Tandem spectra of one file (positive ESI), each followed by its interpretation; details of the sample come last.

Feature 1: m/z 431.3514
57.037	6
57.070	9 C4H9+
79.054	6 C6H7+
95.084	7 C7H11+
107.049	8 C7H7O+
150.067	10
151.075	100 C9H11O2+
167.069	28 C9H11O3+
168.075	6
175.078	7
177.094	12
191.106	7 C12H15O2+
207.101	7 C12H15O3+
431.354	18 precursor
Annotation: Tentative composition C28H47O3+. tR 26.5 min.

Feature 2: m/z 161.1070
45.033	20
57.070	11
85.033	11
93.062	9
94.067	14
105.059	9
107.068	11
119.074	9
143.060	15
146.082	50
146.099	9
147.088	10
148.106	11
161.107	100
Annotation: Tentative composition C10H13N2+. This scan alone may not settle the call. Some main peaks are unassigned, so the spectrum may be mixed. tR 26.5 min.

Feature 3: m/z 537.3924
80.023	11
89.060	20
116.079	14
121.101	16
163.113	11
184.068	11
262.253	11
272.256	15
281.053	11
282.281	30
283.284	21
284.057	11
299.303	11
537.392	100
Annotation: Tentative composition C35H53O4+. This scan alone may not settle the call. tR 26.6 min.

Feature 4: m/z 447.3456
57.069	24 C4H9+
71.085	11 C5H11+
83.086	19 C6H11+
109.099	10
137.059	14 C8H9O2+
139.039	100 C7H7O3+
151.073	11
153.057	13
167.070	13 C9H11O3+
181.050	52 C9H9O4+
205.123	12 C13H17O2+
237.114	9
251.160	10
447.345	45 precursor
Annotation: C28H47O4+; most likely C28H46O4 as [M+H]+. No structure assigned. tR 26.6 min.
Ranked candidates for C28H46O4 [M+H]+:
  Cc1c(O)cc2c(c1C(=O)O)OC(C)(CCCC(C)CCCC(C)CCCC(C)C)CC2 (38%)
  CCc1c2c(c(C)c(C)c1OCCC(=O)O)OC(C)(CCCC(C)CCCC(C)C)CC2 (4%)
  CC(=O)c1c(O)cc(O)c2c1OC(C)(CCCC(C)CCCC(C)CCCC(C)C)CC2 (4%)
  CC(=O)c1c(O)cc2c(c1O)CCC(C)(CCCC(C)CCCC(C)CCCC(C)C)O2 (4%)
  none of these (50%)

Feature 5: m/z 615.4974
67.056	14
81.069	20 C6H9+
83.086	13 C6H11+
93.070	16 C7H9+
95.085	15 C7H11+
107.087	13 C8H11+
119.087	12
121.101	10 C9H13+
123.118	12 C9H15+
163.147	17 C12H19+
177.055	29 C10H9O3+
178.055	10
261.217	15
615.501	100 precursor
Annotation: Tentative composition C39H67O5+. tR 26.6 min.

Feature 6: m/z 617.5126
81.069	28 C6H9+
93.070	32 C7H9+
97.100	33 C7H13+
121.099	38
123.116	31 C9H15+
133.100	28 C10H13+
135.117	33 C10H15+
145.029	22 C9H5O2+
177.055	76 C10H9O3+
178.057	22
261.222	42 C18H29O+
336.120	23
615.505	57
617.514	100 precursor
Annotation: Tentative composition C39H69O5+. tR 26.7 min.

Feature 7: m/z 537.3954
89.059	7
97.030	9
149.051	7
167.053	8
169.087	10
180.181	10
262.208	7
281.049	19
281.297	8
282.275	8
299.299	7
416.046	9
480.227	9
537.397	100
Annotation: Tentative composition C35H53O4+. This scan alone may not settle the call. tR 26.7 min.

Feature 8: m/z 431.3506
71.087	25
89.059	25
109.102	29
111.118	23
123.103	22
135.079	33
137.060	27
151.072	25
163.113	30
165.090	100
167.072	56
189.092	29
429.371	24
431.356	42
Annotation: Tentative composition C28H47O3+. tR 26.7 min.

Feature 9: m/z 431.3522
57.070	37 C4H9+
83.086	16 C6H11+
107.086	17 C8H11+
110.132	18
136.088	26
151.077	27
165.090	100 C10H13O2+
166.093	22
167.070	66 C9H11O3+
189.095	20
191.110	17
206.128	19
429.369	41
431.357	35
Annotation: Tentative composition C28H47O3+. tR 26.7 min.

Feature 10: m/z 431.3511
57.070	27 C4H9+
58.038	10
71.087	22 C5H11+
79.054	9 C6H7+
85.102	13 C6H13+
137.094	10
151.075	28 C9H11O2+
163.110	12 C11H15O+
165.091	100 C10H13O2+
166.093	23
167.071	33 C9H11O3+
191.106	9 C12H15O2+
429.371	29
431.347	16 precursor
Annotation: Tentative composition C28H47O3+. tR 26.7 min.

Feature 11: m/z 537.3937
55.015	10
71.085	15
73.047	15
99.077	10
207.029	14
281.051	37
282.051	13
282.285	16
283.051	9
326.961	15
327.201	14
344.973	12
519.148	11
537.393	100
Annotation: Fragments with one fitting formula: 71.085 C5H11+. tR 26.7 min.

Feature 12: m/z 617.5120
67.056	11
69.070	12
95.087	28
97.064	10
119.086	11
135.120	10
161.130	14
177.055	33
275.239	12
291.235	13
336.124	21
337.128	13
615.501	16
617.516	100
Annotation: Tentative composition C39H69O5+. tR 26.7 min.

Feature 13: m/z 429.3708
57.070	17 C4H9+
71.085	11 C5H11+
81.071	8 C6H9+
95.085	8 C7H11+
107.085	12 C8H11+
135.080	9 C9H11O+
137.061	7 C8H9O2+
137.095	14 C9H13O+
149.095	23 C10H13O+
163.110	13 C11H15O+
165.092	100 C10H13O2+
177.090	7 C11H13O2+
192.110	7
429.371	49 precursor
Annotation: C29H49O2+; most likely C29H48O2 as [M+H]+. No structure assigned. tR 26.8 min.
Ranked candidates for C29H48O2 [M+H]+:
  C=C(C)CCCC(C)CCCC(C)CCCC1(C)CCc2c(C)c(O)c(C)c(C)c2O1 (30%)
  none of these (70%)

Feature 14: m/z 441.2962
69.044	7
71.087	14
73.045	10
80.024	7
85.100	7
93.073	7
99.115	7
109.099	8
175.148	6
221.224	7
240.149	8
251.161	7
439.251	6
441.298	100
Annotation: Tentative composition C28H41O4+. This scan alone may not settle the call. tR 26.8 min.

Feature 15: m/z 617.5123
95.086	83 C7H11+
107.085	24 C8H11+
109.102	33 C8H13+
119.084	16
123.116	16 C9H15+
131.085	22 C10H11+
139.072	12
177.055	66 C10H9O3+
315.270	13
336.125	31
337.122	29
525.458	16
615.498	20
617.514	100 precursor
Annotation: Tentative composition C39H69O5+. tR 26.8 min.

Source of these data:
Species: Nepenthes x ventrata
MS platform: Bruker Daltonics maXis series
Time: 72 h
Material: pitcher tissue
Method: concentrated injection, positive mode
Treatment: fed Drosophila melanogaster
Extract: polar (methanol buffer)
Title: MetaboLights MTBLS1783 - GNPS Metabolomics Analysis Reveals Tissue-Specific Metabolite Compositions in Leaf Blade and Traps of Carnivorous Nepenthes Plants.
